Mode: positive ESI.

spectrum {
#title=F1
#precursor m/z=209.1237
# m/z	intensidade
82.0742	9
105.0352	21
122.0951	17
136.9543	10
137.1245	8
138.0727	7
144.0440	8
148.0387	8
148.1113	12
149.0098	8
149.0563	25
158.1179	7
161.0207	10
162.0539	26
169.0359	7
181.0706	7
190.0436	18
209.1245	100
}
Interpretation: Low-mass fragments fit 148.1113 C10H14N+. Elutes at 0.8 min.

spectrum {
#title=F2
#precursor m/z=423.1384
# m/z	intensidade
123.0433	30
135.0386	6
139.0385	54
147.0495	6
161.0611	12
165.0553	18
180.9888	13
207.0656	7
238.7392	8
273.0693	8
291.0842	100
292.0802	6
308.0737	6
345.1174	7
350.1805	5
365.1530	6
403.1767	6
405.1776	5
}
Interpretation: Low-mass fragments fit 139.0385 C7H7O3+, 123.0433 C7H7O2+. Elutes at 0.9 min.

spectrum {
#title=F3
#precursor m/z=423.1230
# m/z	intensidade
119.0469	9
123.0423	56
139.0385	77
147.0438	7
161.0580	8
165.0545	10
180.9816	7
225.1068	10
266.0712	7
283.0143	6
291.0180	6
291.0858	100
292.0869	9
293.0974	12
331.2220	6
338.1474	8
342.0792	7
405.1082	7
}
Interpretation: Low-mass fragments fit 139.0385 C7H7O3+. Elutes at 1.3 min.

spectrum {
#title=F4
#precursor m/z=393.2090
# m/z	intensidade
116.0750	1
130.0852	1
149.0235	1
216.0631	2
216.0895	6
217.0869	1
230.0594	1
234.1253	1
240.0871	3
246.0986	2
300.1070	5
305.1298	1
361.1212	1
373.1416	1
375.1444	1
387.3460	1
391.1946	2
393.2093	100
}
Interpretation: Low-mass fragments fit 130.0852 C6H12NO2+. Elutes at 2.2 min.

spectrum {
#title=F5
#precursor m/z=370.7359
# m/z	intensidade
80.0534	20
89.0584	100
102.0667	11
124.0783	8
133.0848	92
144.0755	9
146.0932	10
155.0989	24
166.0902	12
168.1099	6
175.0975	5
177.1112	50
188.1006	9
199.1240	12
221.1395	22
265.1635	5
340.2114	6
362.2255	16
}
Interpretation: Low-mass fragments fit 144.0755 C5H10N3O2+, 133.0848 C6H13O3+, 89.0584 C4H9O2+. Elutes at 3.0 min.

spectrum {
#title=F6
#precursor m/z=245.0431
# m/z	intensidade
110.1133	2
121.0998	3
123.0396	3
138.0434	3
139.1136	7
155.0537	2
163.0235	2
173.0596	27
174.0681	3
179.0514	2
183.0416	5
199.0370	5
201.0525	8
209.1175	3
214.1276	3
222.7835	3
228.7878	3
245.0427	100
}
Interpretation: Best ion formula, uncertain: C13H9O5+. This scan alone may not settle the call. Elutes at 3.0 min.

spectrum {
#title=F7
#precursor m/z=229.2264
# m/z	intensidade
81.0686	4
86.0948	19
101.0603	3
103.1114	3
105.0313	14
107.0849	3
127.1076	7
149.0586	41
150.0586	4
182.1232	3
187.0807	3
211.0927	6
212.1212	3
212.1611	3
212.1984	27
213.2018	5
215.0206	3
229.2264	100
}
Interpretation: Precursor loses NH3 to 212.1984. Low-mass fragments fit 103.1114 C6H15O+. Elutes at 3.2 min.

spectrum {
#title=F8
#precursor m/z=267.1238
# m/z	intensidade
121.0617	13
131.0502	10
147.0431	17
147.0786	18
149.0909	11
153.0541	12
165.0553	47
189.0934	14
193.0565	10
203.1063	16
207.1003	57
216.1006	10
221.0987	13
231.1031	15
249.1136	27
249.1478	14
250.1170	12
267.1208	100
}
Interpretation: Precursor loses CH2O2 + H2O to 203.1063. Low-mass fragments fit 153.0541 C8H9O3+. Elutes at 3.3 min.

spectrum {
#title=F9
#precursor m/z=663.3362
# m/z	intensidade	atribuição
168.1017	6
178.0858	5	C10H12NO2+
248.2014	4
321.1521	7
321.1851	15
322.1857	6
323.1385	5	C22H20NaO+
337.1047	7
343.1631	100
344.1632	19	C23H22NO2+
346.2679	5
351.2138	5
352.1885	6	C22H26NO3+
365.1902	4
643.2584	4
661.2764	6
663.3345	14	C34H48N4NaO8+ (precursor)
}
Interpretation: Ion C34H48N4NaO8+, likely [2M+Na]+ of C17H24N2O4; structure open. This ion alone may not settle the call. Confidence 0.85. Elutes at 3.3 min.

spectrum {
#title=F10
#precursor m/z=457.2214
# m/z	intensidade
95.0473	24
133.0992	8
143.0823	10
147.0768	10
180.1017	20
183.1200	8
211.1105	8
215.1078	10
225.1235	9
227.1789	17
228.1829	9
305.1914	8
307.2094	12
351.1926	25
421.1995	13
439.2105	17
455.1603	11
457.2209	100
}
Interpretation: Best ion formula, uncertain: C26H33O7+. Elutes at 3.7 min.

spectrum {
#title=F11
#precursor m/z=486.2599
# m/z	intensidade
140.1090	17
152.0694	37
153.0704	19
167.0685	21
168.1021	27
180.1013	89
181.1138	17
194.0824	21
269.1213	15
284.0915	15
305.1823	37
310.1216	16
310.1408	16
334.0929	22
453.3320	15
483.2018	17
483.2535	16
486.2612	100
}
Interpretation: Low-mass fragments fit 152.0694 C8H10NO2+. Elutes at 3.8 min.

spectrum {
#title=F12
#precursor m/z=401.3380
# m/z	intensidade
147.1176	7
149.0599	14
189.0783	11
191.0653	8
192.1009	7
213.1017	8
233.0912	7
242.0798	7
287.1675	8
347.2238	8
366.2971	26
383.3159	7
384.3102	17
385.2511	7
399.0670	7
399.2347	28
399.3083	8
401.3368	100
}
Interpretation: Precursor loses NH3 to 384.3102. Elutes at 3.8 min.

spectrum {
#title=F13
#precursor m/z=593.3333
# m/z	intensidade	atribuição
231.1113	8	C13H15N2O2+
299.1373	17	C17H19N2O3+
301.1565	13	C22H21O+
329.1493	7	C21H19N3O+•
343.1656	11	C24H23O2+
344.1722	22	C22H22N3O+
345.1782	9
408.2293	5
465.2252	6	C28H33O6+
466.2316	22
467.2360	8
468.2483	36	C31H34NO3+
469.2504	14
470.2644	16	C31H36NO3+
471.2694	5
591.2630	6
591.3142	23
593.3317	100	C33H45N4O6+ (precursor)
}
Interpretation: Ion C33H45N4O6+, likely [M+H]+ of C33H44N4O6; structure open. Likely class: Tetrapyrroles and derivatives. Confidence 0.89. Elutes at 3.9 min.
Chance of each structure for C33H44N4O6 [M+H]+: Urobilinogen, CCC1=C(C)C(Cc2[nH]c(Cc3[nH]c(CC4NC(=O)C(C)=C4CC)c(C)c3CCC(=O)O)c(CCC(=O)O)c2C)NC1=O, p=0.47; none of these, p=0.53

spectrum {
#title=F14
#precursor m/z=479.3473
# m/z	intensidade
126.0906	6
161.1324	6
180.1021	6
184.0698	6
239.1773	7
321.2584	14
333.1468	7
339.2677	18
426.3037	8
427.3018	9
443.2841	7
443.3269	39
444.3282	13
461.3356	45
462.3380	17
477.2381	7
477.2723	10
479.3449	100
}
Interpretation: Ion formula C27H47N2O5+; adduct and structure open. Elutes at 4.1 min.

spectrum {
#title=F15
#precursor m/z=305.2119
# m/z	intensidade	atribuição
95.0838	6	C7H11+
97.0283	4	C5H5O2+
123.0403	4
149.0957	100	C10H13O+
150.0980	16
180.1086	5
196.1711	9
205.1556	5
257.1516	5	C17H21O2+
272.0150	4
284.1595	4
286.1496	6
287.2029	5
288.1972	6
303.1194	6
303.1781	6
303.3206	5
305.2084	10	C19H29O3+ (precursor)
}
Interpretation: Best ion formula, uncertain: C19H29O3+. This scan alone may not settle the call. Confidence 0.70. Elutes at 4.4 min.

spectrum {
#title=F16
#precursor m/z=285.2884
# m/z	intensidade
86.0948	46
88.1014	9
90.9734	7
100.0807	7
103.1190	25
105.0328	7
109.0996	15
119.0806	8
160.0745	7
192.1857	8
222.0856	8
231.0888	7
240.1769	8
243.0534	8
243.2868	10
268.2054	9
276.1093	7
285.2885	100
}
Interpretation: Best ion formula, uncertain: C17H37N2O+. This scan alone may not settle the call. Elutes at 4.6 min.

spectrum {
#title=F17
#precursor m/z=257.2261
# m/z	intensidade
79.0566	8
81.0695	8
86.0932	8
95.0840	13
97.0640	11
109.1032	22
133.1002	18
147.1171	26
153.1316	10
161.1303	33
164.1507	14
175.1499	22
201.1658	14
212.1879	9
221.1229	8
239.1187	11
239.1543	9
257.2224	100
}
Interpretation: Low-mass fragments fit 133.1002 C10H13+, 81.0695 C6H9+. Elutes at 4.8 min.

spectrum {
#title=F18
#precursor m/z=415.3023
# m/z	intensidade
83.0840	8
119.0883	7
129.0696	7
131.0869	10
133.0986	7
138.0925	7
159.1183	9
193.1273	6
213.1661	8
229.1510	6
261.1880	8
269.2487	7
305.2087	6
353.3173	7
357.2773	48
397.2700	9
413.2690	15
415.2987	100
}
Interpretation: Best ion formula, uncertain: C21H44NaO6+. The call may need more than this one scan. Elutes at 4.8 min.

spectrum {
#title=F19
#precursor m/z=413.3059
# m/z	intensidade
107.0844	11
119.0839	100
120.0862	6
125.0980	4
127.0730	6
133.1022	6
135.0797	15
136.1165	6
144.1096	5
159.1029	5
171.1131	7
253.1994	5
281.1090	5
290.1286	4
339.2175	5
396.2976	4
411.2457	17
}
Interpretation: Low-mass fragments fit 135.0797 C9H11O+, 107.0844 C8H11+. Elutes at 5.0 min.

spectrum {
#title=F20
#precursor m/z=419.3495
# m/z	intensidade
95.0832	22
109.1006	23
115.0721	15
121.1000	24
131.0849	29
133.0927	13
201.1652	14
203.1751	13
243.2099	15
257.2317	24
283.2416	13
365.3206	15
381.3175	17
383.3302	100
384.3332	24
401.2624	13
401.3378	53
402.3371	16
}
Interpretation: Best ion formula, uncertain: C27H47O3+. This scan alone may not settle the call. Elutes at 5.2 min.

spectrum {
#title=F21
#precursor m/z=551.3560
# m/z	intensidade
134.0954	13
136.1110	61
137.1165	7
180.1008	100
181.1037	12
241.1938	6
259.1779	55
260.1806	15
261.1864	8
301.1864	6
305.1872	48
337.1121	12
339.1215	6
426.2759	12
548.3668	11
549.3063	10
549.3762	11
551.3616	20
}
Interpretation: Low-mass fragments fit 136.1110 C9H14N+, 134.0954 C9H12N+. Elutes at 5.2 min.

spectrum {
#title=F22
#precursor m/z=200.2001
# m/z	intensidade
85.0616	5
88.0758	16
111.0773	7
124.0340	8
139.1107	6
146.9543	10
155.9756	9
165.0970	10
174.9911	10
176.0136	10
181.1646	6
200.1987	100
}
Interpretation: Ion C12H26NO+, likely [M+H]+ of C12H25NO; structure open. Elutes at 5.5 min.

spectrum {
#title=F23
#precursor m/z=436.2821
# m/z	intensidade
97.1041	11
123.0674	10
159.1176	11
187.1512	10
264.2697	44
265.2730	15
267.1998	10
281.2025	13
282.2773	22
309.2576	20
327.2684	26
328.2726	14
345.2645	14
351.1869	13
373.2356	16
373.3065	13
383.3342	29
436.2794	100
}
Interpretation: Best ion formula, uncertain: C21H43NO6P+. Elutes at 5.5 min.

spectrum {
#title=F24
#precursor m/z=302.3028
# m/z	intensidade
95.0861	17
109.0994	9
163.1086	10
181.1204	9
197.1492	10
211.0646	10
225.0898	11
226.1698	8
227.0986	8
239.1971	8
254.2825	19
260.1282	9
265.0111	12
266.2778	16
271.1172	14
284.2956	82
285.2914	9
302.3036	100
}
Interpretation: Unknown. Elutes at 5.5 min.

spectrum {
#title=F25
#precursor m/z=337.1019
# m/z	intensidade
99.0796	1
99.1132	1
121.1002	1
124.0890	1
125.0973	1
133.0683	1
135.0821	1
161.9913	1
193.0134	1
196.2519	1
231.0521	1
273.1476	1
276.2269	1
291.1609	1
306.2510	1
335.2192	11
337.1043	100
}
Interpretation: Low-mass fragments fit 121.1002 C9H13+, 99.0796 C6H11O+. Elutes at 5.9 min.

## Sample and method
Sample origin: Homo sapiens
Instrument: maXis
Preparation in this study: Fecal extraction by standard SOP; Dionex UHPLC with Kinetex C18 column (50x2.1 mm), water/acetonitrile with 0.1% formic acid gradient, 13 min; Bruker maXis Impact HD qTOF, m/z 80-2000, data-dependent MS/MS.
Material: feces
Title: Danone fermentation study
